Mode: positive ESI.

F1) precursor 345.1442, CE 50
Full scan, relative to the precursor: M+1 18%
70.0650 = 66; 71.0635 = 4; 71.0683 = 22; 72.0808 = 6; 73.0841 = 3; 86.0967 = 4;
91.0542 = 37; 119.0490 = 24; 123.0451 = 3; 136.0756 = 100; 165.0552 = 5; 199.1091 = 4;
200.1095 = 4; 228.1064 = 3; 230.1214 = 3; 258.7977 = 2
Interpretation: [M+H]+ of C18H20N2O5; probably Tyr-Tyr, NC(Cc1ccc(O)cc1)C(=O)NC(Cc1ccc(O)cc1)C(=O)O or a near isomer. Class: Carboxylic acids and derivatives. (p = 0.83). Retention time: 7.6 min.
Assigned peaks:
  70.0650 C4H8N+
  72.0808 C4H10N+
  91.0542 C7H7+
  119.0490 C8H7O+
  136.0756 C8H10NO+
  165.0552 C9H9O3+ (C9H12N2O2 lost)
Possible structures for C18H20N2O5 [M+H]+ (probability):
  Tyr-Tyr, NC(Cc1ccc(O)cc1)C(=O)NC(Cc1ccc(O)cc1)C(=O)O (83%)
  something else (17%)

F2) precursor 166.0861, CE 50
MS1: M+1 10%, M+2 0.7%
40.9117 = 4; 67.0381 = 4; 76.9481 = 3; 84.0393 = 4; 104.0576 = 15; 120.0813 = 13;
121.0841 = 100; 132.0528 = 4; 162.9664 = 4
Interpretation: Ion formula C9H12NO2+; adduct and structure open. Much of the strong signal is not assigned to this ion. Retention time: 7.6 min.

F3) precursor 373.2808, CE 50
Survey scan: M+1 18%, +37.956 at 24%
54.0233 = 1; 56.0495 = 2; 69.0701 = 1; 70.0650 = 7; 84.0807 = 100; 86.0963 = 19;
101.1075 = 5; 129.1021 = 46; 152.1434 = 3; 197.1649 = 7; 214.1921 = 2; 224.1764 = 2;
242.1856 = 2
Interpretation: Tentatively Leu-Lys-Leu, CC(C)CC(N)C(=O)NC(CCCCN)C(=O)NC(CC(C)C)C(=O)O or a related isomer (C18H36N4O4, [M+H]+). Class: Polypeptides. (p = 0.53). Retention time: 7.7 min.
Assigned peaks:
  70.0650 C4H8N+
  84.0807 C5H10N+
  86.0963 C5H12N+
  101.1075 C5H13N2+
  129.1021 C6H13N2O+
  197.1649 C11H21N2O+ (C7H16N2O3 lost)

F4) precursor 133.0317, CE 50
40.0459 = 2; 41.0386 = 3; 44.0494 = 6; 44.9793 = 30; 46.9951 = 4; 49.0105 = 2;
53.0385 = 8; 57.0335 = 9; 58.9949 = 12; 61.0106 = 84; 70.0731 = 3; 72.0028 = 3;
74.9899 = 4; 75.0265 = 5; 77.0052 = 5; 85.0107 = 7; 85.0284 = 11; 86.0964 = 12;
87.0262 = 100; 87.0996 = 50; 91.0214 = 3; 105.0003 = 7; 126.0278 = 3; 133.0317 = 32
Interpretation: Mass differences fit CH2O2 to 87.0262. Low-mass fragments fit 85.0284 C4H5O2+, 57.0335 C3H5O+, 53.0385 C4H5+. The spectrum may be mixed. Retention time: 7.7 min.

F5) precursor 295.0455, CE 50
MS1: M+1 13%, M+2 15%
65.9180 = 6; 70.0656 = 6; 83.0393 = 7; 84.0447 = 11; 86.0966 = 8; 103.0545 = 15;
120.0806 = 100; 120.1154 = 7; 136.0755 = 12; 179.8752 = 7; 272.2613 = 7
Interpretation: Low-mass fragments fit 103.0545 C8H7+, 86.0966 C5H12N+, 84.0447 C4H6NO+. Retention time: 7.7 min.

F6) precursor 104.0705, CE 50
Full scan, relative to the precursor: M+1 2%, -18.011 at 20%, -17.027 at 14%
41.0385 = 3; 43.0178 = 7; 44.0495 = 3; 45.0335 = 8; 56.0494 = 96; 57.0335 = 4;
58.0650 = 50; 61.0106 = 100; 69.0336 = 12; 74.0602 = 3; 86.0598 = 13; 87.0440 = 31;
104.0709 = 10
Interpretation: C4H10NO2+; most likely C4H9NO2 as [M+H]+. No structure assigned. (p = 0.86). Retention time: 7.7 min.
Assigned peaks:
  43.0178 C2H3O+ (C2H7NO lost)
  45.0335 C2H5O+ (C2H5NO lost)
  56.0494 C3H6N+ (CH4O2 lost)
  58.0650 C3H8N+ (CH2O2 lost)
  69.0336 C4H5O+ (H2O + NH3 lost)
  86.0598 C4H8NO+ (H2O lost)
  87.0440 C4H7O2+ (NH3 lost)
  104.0709 precursor
Possible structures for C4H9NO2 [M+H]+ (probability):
  (3-aminooxetan-3-yl)methanol, NC1(CO)COC1 (11%)
  something else (89%)

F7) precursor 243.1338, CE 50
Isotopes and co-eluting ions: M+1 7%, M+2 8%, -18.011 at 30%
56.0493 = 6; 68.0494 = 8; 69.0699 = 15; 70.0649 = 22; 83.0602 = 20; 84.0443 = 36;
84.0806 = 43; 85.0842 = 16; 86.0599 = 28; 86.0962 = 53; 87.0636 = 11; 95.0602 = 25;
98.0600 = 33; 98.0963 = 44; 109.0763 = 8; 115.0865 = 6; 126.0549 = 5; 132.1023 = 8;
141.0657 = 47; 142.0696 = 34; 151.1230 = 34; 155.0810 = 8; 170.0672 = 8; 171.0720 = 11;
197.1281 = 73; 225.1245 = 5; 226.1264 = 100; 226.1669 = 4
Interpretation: C11H19N2O4+; most likely C11H18N2O4 as [M+H]+. No structure assigned. Class: Carboxylic acids and derivatives. (p = 0.86). Retention time: 7.7 min.
Assigned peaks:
  56.0493 C3H6N+ (C8H13NO4 lost)
  68.0494 C4H6N+ (C7H13NO4 lost)
  69.0699 C5H9+ (C6H10N2O4 lost)
  70.0649 C4H8N+ (C7H11NO4 lost)
  83.0602 C4H7N2+ (C7H12O4 lost)
  84.0443 C4H6NO+ (C7H13NO3 lost)
  84.0806 C5H10N+ (C6H9NO4 lost)
  86.0599 C4H8NO+ (C7H11NO3 lost)
  86.0962 C5H12N+ (C6H7NO4 lost)
  95.0602 C5H7N2+ (C6H12O4 lost)
  98.0600 C5H8NO+ (C6H11NO3 lost)
  98.0963 C6H12N+ (C5H7NO4 lost)
  109.0763 C6H9N2+ (C5H10O4 lost)
  115.0865 C5H11N2O+ (C6H8O3 lost)
  126.0549 C6H8NO2+ (C5H11NO2 lost)
  132.1023 C6H14NO2+ (C5H5NO2 lost)
  141.0657 C6H9N2O2+ (C5H10O2 lost)
  151.1230 C9H15N2+ (C2H4O4 lost)
  155.0810 C7H11N2O2+ (C4H8O2 lost)
  197.1281 C10H17N2O2+ (CH2O2 lost)

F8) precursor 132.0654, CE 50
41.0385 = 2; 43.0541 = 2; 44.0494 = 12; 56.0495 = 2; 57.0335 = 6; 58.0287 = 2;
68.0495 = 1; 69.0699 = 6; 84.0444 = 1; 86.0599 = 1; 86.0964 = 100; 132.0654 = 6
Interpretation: Ion formula C5H10NO3+; adduct and structure open. Much of the strong signal is not assigned to this ion. The spectrum may be mixed. Retention time: 7.7 min.

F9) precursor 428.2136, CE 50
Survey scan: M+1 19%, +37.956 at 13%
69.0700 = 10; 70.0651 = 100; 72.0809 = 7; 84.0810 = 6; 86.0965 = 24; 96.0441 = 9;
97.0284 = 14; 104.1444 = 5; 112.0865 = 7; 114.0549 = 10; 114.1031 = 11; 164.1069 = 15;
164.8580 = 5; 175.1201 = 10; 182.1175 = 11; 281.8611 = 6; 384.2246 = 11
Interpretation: Mass differences fit CO2 to 384.2246. Tentative formulas, best first: C18H30N5O7+ (score 0.52, explains 83%). The first would be C18H29N5O7 as [M+H]+. Under C18H30N5O7+: main product ions: 384.2246 C17H30N5O5+, 182.1175 C10H16NO2+, 164.1069 C10H14NO+, 114.1031 C5H12N3+, 114.0549 C5H8NO2+, 112.0865 C5H10N3+, 97.0284 C5H5O2+, 96.0441 C5H6NO+, 86.0965 C5H12N+, 84.0810 C5H10N+, 72.0809 C4H10N+, 70.0651 C4H8N+, 69.0700 C5H9+. Retention time: 7.7 min.

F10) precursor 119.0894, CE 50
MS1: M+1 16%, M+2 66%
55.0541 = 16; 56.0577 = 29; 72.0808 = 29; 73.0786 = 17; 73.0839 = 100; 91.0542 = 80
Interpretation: Mass differences fit CH2O2 to 73.0839. Retention time: 7.7 min.

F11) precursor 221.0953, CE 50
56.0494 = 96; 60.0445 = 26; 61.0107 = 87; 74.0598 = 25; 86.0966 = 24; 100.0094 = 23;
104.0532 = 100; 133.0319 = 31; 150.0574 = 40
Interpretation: [M+H]+ of C8H16N2O3S; probably Alanyl-methionine, CSCCC(NC(=O)C(C)N)C(=O)O or a near isomer. Class: Carboxylic acids and derivatives. (p = 0.73). Retention time: 7.7 min.
Assigned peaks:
  56.0494 C3H6N+ (C5H11NO3S lost)
  60.0445 C2H6NO+ (C6H11NO2S lost)
  61.0107 C2H5S+ (C6H12N2O3 lost)
  74.0598 C3H8NO+ (C5H9NO2S lost)
  86.0966 C5H12N+ (C3H5NO3S lost)
  104.0532 C4H10NS+ (C4H7NO3 lost)
  133.0319 C5H9O2S+ (C3H8N2O lost)
  150.0574 C5H12NO2S+ (C3H5NO lost)
Possible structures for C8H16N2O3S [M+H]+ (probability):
  Alanyl-methionine, CSCCC(NC(=O)C(C)N)C(=O)O (73%)
  something else (27%)

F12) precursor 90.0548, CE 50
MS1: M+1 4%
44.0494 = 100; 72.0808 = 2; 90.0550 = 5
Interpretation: Tentatively Alanine, CC(N)C(=O)O (C3H7NO2, [M+H]+). Class: Carboxylic acids and derivatives. (p = 0.51). Retention time: 7.7 min.
Assigned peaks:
  44.0494 C2H6N+ (CH2O2 lost)
  90.0550 precursor
Possible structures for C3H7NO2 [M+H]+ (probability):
  Alanine, CC(N)C(=O)O (51%)
  Sarcosine, CNCC(=O)O (13%)
  something else (36%)

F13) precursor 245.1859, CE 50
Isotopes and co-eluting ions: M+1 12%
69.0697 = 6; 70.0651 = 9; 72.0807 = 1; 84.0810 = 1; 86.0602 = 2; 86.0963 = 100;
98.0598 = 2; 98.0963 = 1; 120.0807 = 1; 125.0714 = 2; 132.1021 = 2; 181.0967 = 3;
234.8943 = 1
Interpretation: Tentatively H-Leu-Ile-OH, CCC(C)C(NC(=O)C(N)CC(C)C)C(=O)O or a related isomer (C12H24N2O3, [M+H]+). Class: Carboxylic acids and derivatives. (p = 0.57). Retention time: 7.7 min.
Assigned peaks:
  69.0697 C5H9+ (C7H16N2O3 lost)
  70.0651 C4H8N+ (C8H17NO3 lost)
  86.0963 C5H12N+ (C7H13NO3 lost)

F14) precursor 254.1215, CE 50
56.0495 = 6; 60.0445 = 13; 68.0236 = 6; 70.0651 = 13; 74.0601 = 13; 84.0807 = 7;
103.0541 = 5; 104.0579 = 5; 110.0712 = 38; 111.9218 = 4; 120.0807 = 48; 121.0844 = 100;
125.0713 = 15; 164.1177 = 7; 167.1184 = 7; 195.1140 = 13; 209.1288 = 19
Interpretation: Ion formula C12H17N2O4+; adduct and structure open. What was isolated is the M+1 isotope of that ion. Retention time: 7.7 min.

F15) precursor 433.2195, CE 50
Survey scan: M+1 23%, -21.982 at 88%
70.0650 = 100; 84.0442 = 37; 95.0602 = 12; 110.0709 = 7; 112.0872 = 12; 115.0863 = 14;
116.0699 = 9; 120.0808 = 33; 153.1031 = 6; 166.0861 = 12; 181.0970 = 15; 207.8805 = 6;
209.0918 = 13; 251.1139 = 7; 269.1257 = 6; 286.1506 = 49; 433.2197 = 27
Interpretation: C20H29N6O5+; most likely C20H28N6O5 as [M+H]+. No structure assigned. Class: Polypeptides. (p = 0.87). Retention time: 7.7 min.
Assigned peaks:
  70.0650 C4H8N+
  84.0442 C4H6NO+
  95.0602 C5H7N2+
  110.0709 C5H8N3+
  112.0872 C5H10N3+
  115.0863 C5H11N2O+
  116.0699 C5H10NO2+
  120.0808 C8H10N+
  153.1031 C8H13N2O+
  166.0861 C9H12NO2+
  181.0970 C9H13N2O2+
  209.0918 C10H13N2O3+
  251.1139 C11H15N4O3+ (C9H14N2O2 lost)
  286.1506 C11H20N5O4+ (C9H9NO lost)
  433.2197 precursor
Possible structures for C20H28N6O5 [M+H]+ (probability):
  N=C(N)NCCCC(NC(=O)C1CCC(=O)N1)C(=O)NC(Cc1ccccc1)C(=O)O (in silico) (13%)
  something else (87%)

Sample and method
Organism or sample type: Escherichia coli
Instrument: Thermo Orbitrap Exploris 240
This injection: material: culture supernatant; treatment: untreated growth control; strain: clinical isolate; time: 0 h
Study: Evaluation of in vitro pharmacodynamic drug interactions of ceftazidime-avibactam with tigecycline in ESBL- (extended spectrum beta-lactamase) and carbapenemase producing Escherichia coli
